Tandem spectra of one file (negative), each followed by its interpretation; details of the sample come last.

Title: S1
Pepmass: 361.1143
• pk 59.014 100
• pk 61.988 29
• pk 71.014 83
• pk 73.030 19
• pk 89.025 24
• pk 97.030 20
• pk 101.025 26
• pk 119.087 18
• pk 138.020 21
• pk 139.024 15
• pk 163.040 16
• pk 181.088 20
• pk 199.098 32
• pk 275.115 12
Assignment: Ion formula probably C15H21O10-. CE 27.5.
Fragment ions: 59.014 C2H3O2-; 71.014 C3H3O2-; 73.030 C3H5O2-; 89.025 C3H5O3-; 97.030 C5H5O2-; 101.025 C4H5O3-; 119.087 C9H11-; 163.040 C9H7O3- (loss of C6H14O7); 181.088 C10H13O3- (loss of C5H8O7); 199.098 C10H15O4- (loss of C5H6O6); 275.115 C12H19O7- (loss of C3H2O3)

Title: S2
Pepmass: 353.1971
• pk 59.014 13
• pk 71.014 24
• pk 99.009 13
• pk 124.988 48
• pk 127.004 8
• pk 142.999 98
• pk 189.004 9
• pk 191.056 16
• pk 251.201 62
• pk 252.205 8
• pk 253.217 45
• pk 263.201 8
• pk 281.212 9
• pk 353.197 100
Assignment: Ion formula probably C19H29O6-. CE 27.5.
Fragment ions: 59.014 C2H3O2-; 71.014 C3H3O2-; 99.009 C4H3O3-; 127.004 C5H3O4-; 142.999 C5H3O5-; 191.056 C7H11O6- (loss of C12H18); 251.201 C16H27O2- (loss of C3H2O4); 253.217 C16H29O2- (loss of C3O4); 263.201 C17H27O2- (loss of C2H2O4); 281.212 C17H29O3- (loss of C2O3); 353.197 C19H29O6- (precursor)

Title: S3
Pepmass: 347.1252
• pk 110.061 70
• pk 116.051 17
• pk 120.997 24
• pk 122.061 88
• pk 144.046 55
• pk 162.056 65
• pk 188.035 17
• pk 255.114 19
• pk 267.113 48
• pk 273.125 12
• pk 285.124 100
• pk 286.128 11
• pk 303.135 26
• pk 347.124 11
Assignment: Ion formula probably C17H19N2O6-. CE 27.5.
Fragment ions: 110.061 C6H8NO-; 116.051 C8H6N-; 122.061 C7H8NO-; 144.046 C9H6NO-; 162.056 C9H8NO2- (loss of C8H11NO4); 188.035 C10H6NO3- (loss of C7H13NO3); 255.114 C15H15N2O2- (loss of C2H4O4); 267.113 C16H15N2O2- (loss of CH4O4); 273.125 C15H17N2O3- (loss of C2H2O3); 285.124 C16H17N2O3- (loss of CH2O3); 303.135 C16H19N2O4- (loss of CO2); 347.124 C17H19N2O6- (precursor)

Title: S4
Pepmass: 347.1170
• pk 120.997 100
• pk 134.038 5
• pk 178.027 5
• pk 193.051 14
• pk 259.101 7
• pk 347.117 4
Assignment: Ion formula probably C15H23O7S-. CE 27.5.
Fragment ions: 120.997 C3H5O3S-; 193.051 C10H9O4- (loss of C5H14O3S); 259.101 C12H19O4S- (loss of C3H4O3); 347.117 C15H23O7S- (precursor)

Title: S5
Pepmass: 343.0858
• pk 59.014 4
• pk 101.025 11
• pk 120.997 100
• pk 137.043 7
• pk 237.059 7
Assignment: Ranked ion formulas (unconfirmed): C15H19O7S- 0.86. If right, neutral C15H20O7S, [M-H]-. Assuming C15H19O7S-: fragment formulas: 237.059 C12H13O3S-, 137.043 C8H9S-, 120.997 C3H5O3S-, 101.025 C4H5O3-, 59.014 C2H3O2-. CE 27.5.

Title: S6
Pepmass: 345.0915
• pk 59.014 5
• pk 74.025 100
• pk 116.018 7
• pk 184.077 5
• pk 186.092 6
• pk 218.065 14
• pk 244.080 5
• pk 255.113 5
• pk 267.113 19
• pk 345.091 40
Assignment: Ranked ion formulas (unconfirmed): C17H17N2O4S- 0.61. If right, neutral C17H18N2O4S, [M-H]-. Assuming C17H17N2O4S-: main product ions: 267.113 C16H15N2O2-, 244.080 C14H14NOS-, 218.065 C12H12NOS-, 186.092 C12H12NO-, 184.077 C12H10NO-, 116.018 C4H6NOS-, 74.025 C2H4NO2-, 59.014 C2H3O2-. CE 27.5.

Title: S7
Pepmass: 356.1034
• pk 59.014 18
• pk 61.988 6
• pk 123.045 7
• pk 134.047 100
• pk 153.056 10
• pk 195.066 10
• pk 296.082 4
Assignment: Likely 5'-methylthioadenosine, CSCC1OC(n2cnc3c(N)ncnc32)C(O)C1O (C11H15N5O3S, [M+CH3COO]-). CE 27.5.
Fragment ions: 59.014 C2H3O2-; 123.045 C7H7O2-; 134.047 C5H4N5- deprotonated adenine; 153.056 C8H9O3-; 195.066 C10H11O4- (loss of C3H7N5OS); 296.082 C11H14N5O3S- (loss of C2H4O2)
Chance of each structure for C11H15N5O3S [M+CH3COO]-: 5'-methylthioadenosine, CSCC1OC(n2cnc3c(N)ncnc32)C(O)C1O, p=79%; something else, p=21%

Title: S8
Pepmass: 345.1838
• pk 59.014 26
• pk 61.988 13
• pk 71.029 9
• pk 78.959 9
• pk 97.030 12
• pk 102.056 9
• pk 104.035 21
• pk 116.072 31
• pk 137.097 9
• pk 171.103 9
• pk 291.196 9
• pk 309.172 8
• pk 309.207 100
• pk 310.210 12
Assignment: Precursor loses HCl to 309.207. Small ions: 171.103 C9H15O3-, 137.097 C9H13O-, 116.072 C5H10NO2-, 104.035 C3H6NO3-, 102.056 C4H8NO2-, 97.030 C5H5O2-, 59.014 C2H3O2-. CE 27.5.

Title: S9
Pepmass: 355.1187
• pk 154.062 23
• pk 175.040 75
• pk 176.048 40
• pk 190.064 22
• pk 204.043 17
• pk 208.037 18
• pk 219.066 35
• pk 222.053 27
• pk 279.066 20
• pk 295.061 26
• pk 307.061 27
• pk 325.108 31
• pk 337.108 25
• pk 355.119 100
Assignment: Tentatively Balanophonin, COc1cc(C2Oc3c(OC)cc(C=CC=O)cc3C2CO)ccc1O or a related isomer (C20H20O6, [M-H]-). CE 27.5.
Fragment ions: 175.040 C10H7O3- (loss of C10H12O3); 176.048 C10H8O3-•; 190.064 C11H10O3-•; 204.043 C11H8O4-•; 208.037 C10H8O5-•; 219.066 C12H11O4- (loss of C8H8O2); 222.053 C11H10O5-•; 279.066 C17H11O4- (loss of C3H8O2); 295.061 C17H11O5- (loss of C3H8O); 307.061 C18H11O5- (loss of C2H8O); 325.108 C19H17O5- (loss of CH2O); 337.108 C20H17O5- (loss of H2O); 355.119 C20H19O6- (precursor)
Chance of each structure for C20H20O6 [M-H]-: Balanophonin, COc1cc(C2Oc3c(OC)cc(C=CC=O)cc3C2CO)ccc1O, p=19%; Melianoninol, COc1ccc2c(c1)C(CO)C(c1cc(O)c(C=CC=O)cc1OC)O2, p=7%; COc1cc(O)cc(C2Oc3c(OC)cc(C=CC=O)cc3C2CO)c1, p=4%; COc1cc(C2Oc3c(OC)ccc(C=CC=O)c3C2CO)ccc1O, p=4%; something else, p=66%

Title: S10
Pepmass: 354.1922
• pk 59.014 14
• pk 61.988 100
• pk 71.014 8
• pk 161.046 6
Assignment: Ranked ion formulas (unconfirmed): C18H28NO6- 0.89. Assuming C18H28NO6-: fragments: 161.046 C6H9O5-, 71.014 C3H3O2-, 59.014 C2H3O2-. CE 27.5.

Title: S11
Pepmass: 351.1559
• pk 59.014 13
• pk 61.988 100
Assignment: Ranked ion formulas (unconfirmed): C17H23N2O6- 0.86. Small ions: 59.014 C2H3O2-. CE 27.5.

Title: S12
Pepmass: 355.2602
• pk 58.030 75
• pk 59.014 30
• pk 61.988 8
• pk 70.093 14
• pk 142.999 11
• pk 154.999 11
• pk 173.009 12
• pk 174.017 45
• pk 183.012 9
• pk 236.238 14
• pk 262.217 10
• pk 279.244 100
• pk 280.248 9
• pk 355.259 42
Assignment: Ion formula probably C19H35N2O4-. CE 27.5.
Fragment ions: 58.030 C2H4NO-; 59.014 C2H3O2-; 236.238 C16H30N- (loss of C3H5NO4); 262.217 C17H28NO- (loss of C2H7NO3); 279.244 C17H31N2O- (loss of C2H4O3); 355.259 C19H35N2O4- (precursor)

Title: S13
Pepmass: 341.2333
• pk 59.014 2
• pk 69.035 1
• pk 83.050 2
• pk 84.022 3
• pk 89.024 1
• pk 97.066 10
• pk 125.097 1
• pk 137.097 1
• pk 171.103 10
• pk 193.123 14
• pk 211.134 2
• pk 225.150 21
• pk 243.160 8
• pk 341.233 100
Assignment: A weak lead: FA 18:2;O3 methyl ester, C19H34O5, [M-H]-. CE 27.5.
Fragment ions: 59.014 C2H3O2-; 69.035 C4H5O-; 83.050 C5H7O-; 89.024 C3H5O3-; 97.066 C6H9O-; 125.097 C8H13O-; 137.097 C9H13O-; 171.103 C9H15O3- (loss of C10H18O2); 193.123 C12H17O2- (loss of C7H16O3); 211.134 C12H19O3- (loss of C7H14O2); 225.150 C13H21O3- (loss of C6H12O2); 243.160 C13H23O4- (loss of C6H10O); 341.233 C19H33O5- (precursor)

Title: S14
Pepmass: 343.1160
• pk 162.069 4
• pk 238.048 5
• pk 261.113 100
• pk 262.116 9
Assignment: Ion formula probably C19H19O6-. CE 27.5.
Fragment ions: 261.113 C15H17O4- (loss of C4H2O2)

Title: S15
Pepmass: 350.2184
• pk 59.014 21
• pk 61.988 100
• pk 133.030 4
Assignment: Ranked ion formulas (unconfirmed): C16H32NO7- 0.85. Assuming C16H32NO7-: main product ions: 133.030 C8H5O2-, 59.014 C2H3O2-. CE 27.5.

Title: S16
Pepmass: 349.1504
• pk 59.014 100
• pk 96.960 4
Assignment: Ion formula probably C15H25O9-. CE 27.5.
Fragment ions: 59.014 C2H3O2-

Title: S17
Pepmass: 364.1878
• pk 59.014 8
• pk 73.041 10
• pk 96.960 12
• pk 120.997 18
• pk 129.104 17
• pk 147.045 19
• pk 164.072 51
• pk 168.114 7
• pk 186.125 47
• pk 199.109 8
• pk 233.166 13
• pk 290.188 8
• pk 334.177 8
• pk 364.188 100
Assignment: Tentatively Ser-Leu-Phe, CC(C)CC(NC(=O)C(N)CO)C(=O)NC(Cc1ccccc1)C(=O)O or a related isomer (C18H27N3O5, [M-H]-). CE 27.5.
Fragment ions: 59.014 C2H3O2-; 73.041 C2H5N2O-; 129.104 C6H13N2O-; 147.045 C9H7O2-; 164.072 C9H10NO2-; 168.114 C8H14N3O- (loss of C10H12O4); 186.125 C8H16N3O2- (loss of C10H10O3); 199.109 C9H15N2O3- (loss of C9H11NO2); 233.166 C14H21N2O- (loss of C4H5NO4); 290.188 C16H24N3O2- (loss of C2H2O3); 334.177 C17H24N3O4- (loss of CH2O); 364.188 C18H26N3O5- (precursor)
Chance of each structure for C18H27N3O5 [M-H]-: Ser-Leu-Phe, CC(C)CC(NC(=O)C(N)CO)C(=O)NC(Cc1ccccc1)C(=O)O, p=26%; Ser-Ile-Phe, CCC(C)C(NC(=O)C(N)CO)C(=O)NC(Cc1ccccc1)C(=O)O, p=4%; something else, p=70%

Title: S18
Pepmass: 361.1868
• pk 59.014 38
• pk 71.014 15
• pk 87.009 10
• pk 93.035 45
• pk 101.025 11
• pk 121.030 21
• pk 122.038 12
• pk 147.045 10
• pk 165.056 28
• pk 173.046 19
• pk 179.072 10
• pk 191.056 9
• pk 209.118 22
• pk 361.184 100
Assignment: Small ions: 101.025 C4H5O3-, 93.035 C6H5O-, 87.009 C3H3O3-, 71.014 C3H3O2-, 59.014 C2H3O2-. CE 27.5.

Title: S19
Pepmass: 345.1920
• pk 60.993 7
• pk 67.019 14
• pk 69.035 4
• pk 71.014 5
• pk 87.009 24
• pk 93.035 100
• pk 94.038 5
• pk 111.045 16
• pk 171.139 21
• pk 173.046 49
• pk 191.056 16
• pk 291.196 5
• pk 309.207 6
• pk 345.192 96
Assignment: Ion formula probably C17H29O7-. CE 27.5.
Fragment ions: 60.993 CHO3-; 67.019 C4H3O-; 69.035 C4H5O-; 71.014 C3H3O2-; 87.009 C3H3O3-; 93.035 C6H5O-; 111.045 C6H7O2-; 171.139 C10H19O2- (loss of C7H10O5); 173.046 C7H9O5- (loss of C10H20O2); 191.056 C7H11O6- (loss of C10H18O); 345.192 C17H29O7- (precursor)

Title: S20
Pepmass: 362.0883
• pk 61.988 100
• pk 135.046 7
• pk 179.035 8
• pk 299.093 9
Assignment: Ranked ion formulas (unconfirmed): C17H16NO8- 0.79. Assuming C17H16NO8-: main product ions: 179.035 C9H7O4-, 135.046 C8H7O2-. CE 27.5.

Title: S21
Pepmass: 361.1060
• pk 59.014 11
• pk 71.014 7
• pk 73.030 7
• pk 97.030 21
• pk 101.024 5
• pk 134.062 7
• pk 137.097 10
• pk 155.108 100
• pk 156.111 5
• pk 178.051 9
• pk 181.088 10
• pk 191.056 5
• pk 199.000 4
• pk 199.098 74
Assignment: Ranked ion formulas (unconfirmed): C14H21N2O7S- 0.14. Small ions: 155.108 C9H15O2-, 137.097 C9H13O-, 97.030 C5H5O2-, 73.030 C3H5O2-, 71.014 C3H3O2-, 59.014 C2H3O2-. CE 27.5.

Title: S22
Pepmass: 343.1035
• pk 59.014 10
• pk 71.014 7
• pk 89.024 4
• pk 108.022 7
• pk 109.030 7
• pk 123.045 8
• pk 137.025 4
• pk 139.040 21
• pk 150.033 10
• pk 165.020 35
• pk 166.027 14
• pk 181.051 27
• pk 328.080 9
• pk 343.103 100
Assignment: Tentatively COc1cc(C(=O)COC2OC(CO)C(O)C(O)C2O)ccc1O or a related isomer (C15H20O9, [M-H]-). CE 27.5.
Fragment ions: 59.014 C2H3O2-; 71.014 C3H3O2-; 89.024 C3H5O3-; 108.022 C6H4O2-•; 109.030 C6H5O2-; 123.045 C7H7O2-; 137.025 C7H5O3-; 139.040 C7H7O3-; 150.033 C8H6O3-•; 165.020 C8H5O4- (loss of C7H14O5); 166.027 C8H6O4-•; 181.051 C9H9O4- (loss of C6H10O5); 328.080 C14H16O9-•; 343.103 C15H19O9- (precursor)
Chance of each structure for C15H20O9 [M-H]-: COc1cc(C(=O)COC2OC(CO)C(O)C(O)C2O)ccc1O, p=41%; something else, p=59%

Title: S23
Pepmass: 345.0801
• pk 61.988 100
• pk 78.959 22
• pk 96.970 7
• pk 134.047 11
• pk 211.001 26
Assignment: Ranked ion formulas (unconfirmed): C8H18N4O9P- 0.10. Small ions: 134.047 C5H4N5-. CE 27.5.

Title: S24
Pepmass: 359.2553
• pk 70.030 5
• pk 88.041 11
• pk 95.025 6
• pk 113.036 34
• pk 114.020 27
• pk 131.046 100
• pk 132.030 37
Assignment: Small ions: 114.020 C4H4NO3-, 113.036 C4H5N2O2-, 95.025 C4H3N2O-, 88.041 C3H6NO2-, 70.030 C3H4NO-. CE 27.5.

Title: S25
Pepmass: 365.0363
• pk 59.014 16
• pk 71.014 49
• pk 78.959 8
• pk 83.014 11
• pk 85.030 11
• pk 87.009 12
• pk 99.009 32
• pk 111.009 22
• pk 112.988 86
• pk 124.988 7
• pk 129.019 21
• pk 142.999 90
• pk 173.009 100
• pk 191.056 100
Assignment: Small ions: 142.999 C5H3O5-, 111.009 C5H3O3-, 99.009 C4H3O3-, 87.009 C3H3O3-, 85.030 C4H5O2-, 83.014 C4H3O2-, 71.014 C3H3O2-, 59.014 C2H3O2-. CE 27.5.

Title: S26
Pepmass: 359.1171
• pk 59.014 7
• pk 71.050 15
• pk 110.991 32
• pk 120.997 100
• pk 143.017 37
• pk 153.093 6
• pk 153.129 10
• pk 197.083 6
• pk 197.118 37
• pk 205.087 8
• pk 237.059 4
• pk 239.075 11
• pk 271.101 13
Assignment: Ion formula probably C16H23O7S-. CE 27.5.
Fragment ions: 59.014 C2H3O2-; 71.050 C4H7O-; 110.991 C5H3OS-; 120.997 C3H5O3S-; 143.017 C6H7O2S-; 153.093 C9H13O2-; 153.129 C10H17O-; 197.083 C10H13O4- (loss of C6H10O3S); 197.118 C11H17O3- (loss of C5H6O4S); 205.087 C12H13O3- (loss of C4H10O4S); 237.059 C12H13O3S- (loss of C4H10O4); 239.075 C12H15O3S- (loss of C4H8O4); 271.101 C13H19O4S- (loss of C3H4O3)

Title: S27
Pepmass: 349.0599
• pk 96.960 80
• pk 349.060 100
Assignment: Tentatively O=S(=O)(O)OC1C(CO)OC(OCc2ccccc2)C(O)C1O or a related isomer (C13H18O9S, [M-H]-). CE 27.5.
Fragment ions: 96.960 HO4S-; 349.060 C13H17O9S- (precursor)
Chance of each structure for C13H18O9S [M-H]-: O=S(=O)(O)OC1C(CO)OC(OCc2ccccc2)C(O)C1O, p=10%; O=S(=O)(O)OCC1OC(OCc2ccccc2)C(O)C(O)C1O, p=6%; something else, p=84%

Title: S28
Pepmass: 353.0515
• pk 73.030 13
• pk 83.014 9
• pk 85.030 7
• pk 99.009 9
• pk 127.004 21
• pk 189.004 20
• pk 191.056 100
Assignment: The ion is C15H13O10-. CE 27.5.

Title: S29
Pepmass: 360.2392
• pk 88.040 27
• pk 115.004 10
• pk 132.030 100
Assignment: Ion formula probably C18H34NO6-. CE 27.5.
Fragment ions: 88.040 C3H6NO2-; 115.004 C4H3O4-; 132.030 C4H6NO4-

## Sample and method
Species named by the depositors: Coriandrum sativum
MS platform: Q Exactive
Title: Reference metabolome of Coriandrum sativum, several tissues, redundant spectra removed
